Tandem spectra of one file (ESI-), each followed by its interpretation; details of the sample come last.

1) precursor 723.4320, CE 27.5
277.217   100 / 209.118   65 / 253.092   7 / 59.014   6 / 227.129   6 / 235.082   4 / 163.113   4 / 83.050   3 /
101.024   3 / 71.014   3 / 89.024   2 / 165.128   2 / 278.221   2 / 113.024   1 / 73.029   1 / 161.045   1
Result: Ranked ion formulas (unconfirmed): C39H63O12- (97% of fragment height). The first would be C39H64O12 as [M-H]-. If C39H63O12-: peaks explained: 277.217 C18H29O2-, 253.092 C9H17O8-, 235.082 C9H15O7-, 227.129 C12H19O4-, 209.118 C12H17O3-, 59.014 C2H3O2-. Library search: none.

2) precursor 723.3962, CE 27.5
501.322   100 C30H45O6- / 427.321   79 C28H43O3- / 489.322   57 C29H45O6- / 59.014   55 C2H3O2- / 457.333   16 C29H45O4- / 453.300   13 C29H41O4- / 425.305   12 C28H41O3- / 483.311   12 C30H43O5- /
191.056   11 C7H11O6- / 71.014   11 C3H3O2- / 61.988   10 / 89.024   10 C3H5O3- / 439.321   8 C29H43O3- / 409.312   6 C28H41O2- / 397.312   6 / 441.301   6 C28H41O4- /
113.024   6 C5H5O3- / 663.370   5
Result: Best ion formula, uncertain: C38H59O13-.

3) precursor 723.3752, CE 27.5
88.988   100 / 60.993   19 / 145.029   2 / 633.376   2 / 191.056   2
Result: Ranked ion formulas (unconfirmed): C41H55O11- (92% of fragment height). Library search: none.

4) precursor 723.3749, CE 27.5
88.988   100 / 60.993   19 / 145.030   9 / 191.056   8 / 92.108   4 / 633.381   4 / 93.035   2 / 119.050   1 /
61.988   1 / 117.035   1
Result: Ranked ion formulas (unconfirmed): C41H55O11- (89% of fragment height); C29H59N2O18- (93% of fragment height). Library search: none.

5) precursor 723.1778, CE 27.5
191.056   100 C7H11O6- / 723.179   27 C32H35O19- precursor / 229.014   20 / 219.030   13 C11H7O5- / 85.029   13 C4H5O2- / 339.051   12 C18H11O7- / 93.034   12 C6H5O- / 295.061   12 C17H11O5- /
175.040   11 C10H7O3- / 321.040   9 / 109.030   8 C6H5O2- / 513.103   8 C25H21O12- / 201.020   7 / 293.046   6 C17H9O5- / 137.024   6 C7H5O3- / 147.045   6 C9H7O2- /
531.116   6 / 87.009   6 C3H3O3-
Result: Ion C32H35O19-, likely [M-H]- of C32H36O19; structure open.

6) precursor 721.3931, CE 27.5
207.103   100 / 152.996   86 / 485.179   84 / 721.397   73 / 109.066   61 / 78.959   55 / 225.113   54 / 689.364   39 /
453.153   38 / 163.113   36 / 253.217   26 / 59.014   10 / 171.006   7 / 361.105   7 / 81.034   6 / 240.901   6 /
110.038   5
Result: Ranked ion formulas (unconfirmed): C35H62O13P- (95% of fragment height). The first would be C35H63O13P as [M-H]-. If C35H62O13P-: main product ions: 689.364 C34H58O12P-, 485.179 C19H34O12P-, 453.153 C18H30O11P-, 361.105 C15H22O8P-, 253.217 C16H29O2-, 225.113 C12H17O4-, 207.103 C12H15O3-, 171.006 C3H8O6P-, 163.113 C11H15O-, 152.996 C3H6O5P-, 109.066 C7H9O-, 81.034 C5H5O-, 78.959 O3P-, 59.014 C2H3O2-. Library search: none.

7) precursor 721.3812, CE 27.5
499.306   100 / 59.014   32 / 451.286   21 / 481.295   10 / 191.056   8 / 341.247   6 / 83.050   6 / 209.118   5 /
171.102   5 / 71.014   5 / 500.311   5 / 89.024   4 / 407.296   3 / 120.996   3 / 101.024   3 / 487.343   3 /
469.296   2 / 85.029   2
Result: Fragments with one fitting formula: 83.050 C5H7O-, 59.014 C2H3O2-. Ranked ion formulas (unconfirmed): C38H57O13- (93% of fragment height). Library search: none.

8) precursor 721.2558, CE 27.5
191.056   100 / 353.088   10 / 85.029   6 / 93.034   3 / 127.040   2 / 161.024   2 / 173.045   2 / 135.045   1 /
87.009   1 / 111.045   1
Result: Ranked ion formulas (unconfirmed): C31H45O19- (100% of fragment height). If C31H45O19-: assigned ions: 353.088 C16H17O9-, 191.056 C7H11O6-, 85.029 C4H5O2-. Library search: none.

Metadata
Organism listed for the study: Nerium oleander
Mass spectrometer: Q Exactive
Title: Reference metabolome of Nerium oleander, several tissues, redundant spectra removed
